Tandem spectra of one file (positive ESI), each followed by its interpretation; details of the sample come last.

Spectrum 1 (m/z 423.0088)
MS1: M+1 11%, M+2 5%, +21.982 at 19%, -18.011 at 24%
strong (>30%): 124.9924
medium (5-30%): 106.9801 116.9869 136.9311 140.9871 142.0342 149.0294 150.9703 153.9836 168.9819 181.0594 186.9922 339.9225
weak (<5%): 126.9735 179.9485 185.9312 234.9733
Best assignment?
Ranked ion formulas (unconfirmed): C11H11N4O12S+ 0.13. RT 1.0 min. Collision energy 15.

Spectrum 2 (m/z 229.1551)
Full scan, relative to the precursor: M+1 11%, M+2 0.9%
strong (>30%): 142.0867 [C7H12NO2+] 229.1552 [C11H21N2O3+ precursor]
medium (5-30%): 143.0913
weak (<5%): 122.0606 [C7H8NO+] 124.0768 [C7H10NO+]
What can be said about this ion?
Tentatively Tmap, CC(C(=O)N1CCCC1C(=O)[O-])[N+](C)(C)C (C11H21N2O3, [M]+). Confidence 0.66. RT 1.1 min. Collision energy 15.
Candidates, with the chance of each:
Tmap, CC(C(=O)N1CCCC1C(=O)[O-])[N+](C)(C)C as [M]+ (0.66)
C[N+](C)(C)CCC(=O)N1CCCC1C(=O)O as [M]+ (in silico) (0.03)
something else (0.31)

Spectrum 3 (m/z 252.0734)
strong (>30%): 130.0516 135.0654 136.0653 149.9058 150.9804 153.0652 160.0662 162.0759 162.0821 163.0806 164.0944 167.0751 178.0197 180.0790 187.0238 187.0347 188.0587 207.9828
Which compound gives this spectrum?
Ion formula probably C9H10N5O4+. This scan alone may not settle the call. Much of the strong signal is not assigned to this ion. RT 1.1 min. Collision energy 15.

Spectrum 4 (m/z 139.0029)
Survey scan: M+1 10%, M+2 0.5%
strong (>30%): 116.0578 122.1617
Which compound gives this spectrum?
Ion formula probably C6H3O4+. Another ion of the same compound would help confirm this. RT 1.1 min. Collision energy 15.

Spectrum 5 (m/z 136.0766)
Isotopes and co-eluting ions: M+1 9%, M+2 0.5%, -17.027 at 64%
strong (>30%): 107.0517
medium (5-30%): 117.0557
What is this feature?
Composition C8H10NO+; not identified further. This scan alone may not settle the call. Much of the strong signal is not assigned to this ion. RT 1.2 min. Collision energy 15.

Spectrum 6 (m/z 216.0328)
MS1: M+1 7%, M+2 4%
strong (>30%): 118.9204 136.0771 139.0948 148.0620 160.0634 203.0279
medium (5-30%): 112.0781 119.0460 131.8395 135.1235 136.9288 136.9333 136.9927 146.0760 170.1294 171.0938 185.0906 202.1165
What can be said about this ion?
Ion formula probably C8H10NO4S+. May be an in-source fragment. Much of the strong signal is not assigned to this ion. RT 1.2 min. Collision energy 15.

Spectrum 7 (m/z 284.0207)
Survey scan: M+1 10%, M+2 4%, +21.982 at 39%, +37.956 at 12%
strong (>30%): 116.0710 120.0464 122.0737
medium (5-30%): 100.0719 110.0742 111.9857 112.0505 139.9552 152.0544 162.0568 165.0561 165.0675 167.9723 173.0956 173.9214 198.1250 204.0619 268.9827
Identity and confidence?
Not annotated. RT 1.2 min. Collision energy 15.

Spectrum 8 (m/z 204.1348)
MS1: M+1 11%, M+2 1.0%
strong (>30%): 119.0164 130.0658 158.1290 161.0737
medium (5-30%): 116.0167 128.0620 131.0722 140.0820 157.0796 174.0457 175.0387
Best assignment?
Mass differences fit CH2O2 to 158.1290. RT 1.2 min. Collision energy 15.

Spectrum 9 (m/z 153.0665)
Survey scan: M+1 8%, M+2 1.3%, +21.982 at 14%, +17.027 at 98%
strong (>30%): 108.0444 [C6H6NO+] 136.0402 [C7H6NO2+] 153.0671 [C7H9N2O2+ precursor]
medium (5-30%): 109.0471 110.0595 [C6H8NO+]
What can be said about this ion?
Likely N1-Methyl-2-pyridone-5-carboxamide, Cn1cc(C(N)=O)ccc1=O (C7H8N2O2, [M+H]+). Class: Pyridines and derivatives. Confidence 0.83. RT 1.3 min. Collision energy 15.
Candidates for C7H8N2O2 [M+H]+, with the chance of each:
N1-Methyl-2-pyridone-5-carboxamide, Cn1cc(C(N)=O)ccc1=O (0.83)
something else (0.17)

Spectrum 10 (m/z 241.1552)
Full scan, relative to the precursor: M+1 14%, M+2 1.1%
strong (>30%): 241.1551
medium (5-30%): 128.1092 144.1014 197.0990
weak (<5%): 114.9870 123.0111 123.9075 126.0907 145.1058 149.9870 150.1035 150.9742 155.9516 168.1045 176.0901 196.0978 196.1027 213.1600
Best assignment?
Ion formula probably C12H21N2O3+. This scan alone may not settle the call. RT 1.4 min. Collision energy 15.

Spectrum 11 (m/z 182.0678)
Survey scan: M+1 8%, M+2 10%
strong (>30%): 148.0392 167.0450 182.0689 [C6H8N5O2+ precursor]
medium (5-30%): 110.0357 [C4H4N3O+] 112.0418 112.0523 136.1537 137.0450 [C5H5N4O+] 139.0346 140.0473 149.0403 154.0754 165.0416 [C6H5N4O2+] 166.0512
weak (<5%): 102.0333 115.0546 140.0560 168.0485
What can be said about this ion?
Ion C6H8N5O2+, likely [M+H]+ of C6H7N5O2; structure open. Confidence 0.84. RT 1.5 min. Collision energy 15.

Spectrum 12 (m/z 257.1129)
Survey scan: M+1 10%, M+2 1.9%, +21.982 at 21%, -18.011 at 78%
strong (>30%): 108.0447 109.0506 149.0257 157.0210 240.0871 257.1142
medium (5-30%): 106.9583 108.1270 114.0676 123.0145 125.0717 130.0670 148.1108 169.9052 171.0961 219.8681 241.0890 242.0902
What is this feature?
Ion formula probably C11H17N2O5+. RT 1.5 min. Collision energy 15.

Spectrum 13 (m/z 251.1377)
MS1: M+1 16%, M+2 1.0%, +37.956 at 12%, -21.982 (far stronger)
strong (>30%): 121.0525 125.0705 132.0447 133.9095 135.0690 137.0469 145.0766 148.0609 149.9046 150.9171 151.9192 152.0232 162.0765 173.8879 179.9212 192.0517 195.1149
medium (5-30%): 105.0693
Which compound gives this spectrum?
Composition C11H20N2NaO3+; not identified further. Another ion of the same compound would help confirm this. Much of the strong signal is not assigned to this ion. RT 1.6 min. Collision energy 15.

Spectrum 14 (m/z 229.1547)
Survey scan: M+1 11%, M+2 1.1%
strong (>30%): 142.0864 [C7H12NO2+] 229.1546 [C11H21N2O3+ precursor]
medium (5-30%): 114.0549 [C5H8NO2+] 114.0919 [C6H12NO+] 143.0910
weak (<5%): 121.0672 124.0790
Which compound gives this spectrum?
Tentatively Tmap, CC(C(=O)N1CCCC1C(=O)[O-])[N+](C)(C)C (C11H21N2O3, [M]+). Confidence 0.66. RT 1.6 min. Collision energy 15.
Candidates, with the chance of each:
Tmap, CC(C(=O)N1CCCC1C(=O)[O-])[N+](C)(C)C as [M]+ (0.66)
C[N+](C)(C)CCC(=O)N1CCCC1C(=O)O as [M]+ (in silico) (0.03)
something else (0.31)

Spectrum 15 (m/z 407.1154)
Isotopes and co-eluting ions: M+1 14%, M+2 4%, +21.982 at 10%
strong (>30%): 231.0842 [C8H16NaO6+] 407.1143 [C14H24NaO12+ precursor]
medium (5-30%): 108.9689 126.0003 176.0347 188.9714 189.8609 194.1283 198.9039 222.9820 232.0828 232.0887 250.0396 260.9666 263.1326 265.1151 280.7791 362.9633
Best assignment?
Ion formula probably C14H24NaO12+. This scan alone may not settle the call. Confidence 0.69. RT 1.6 min. Collision energy 15.

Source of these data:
Instrument: Waters SYNAPT G2-S
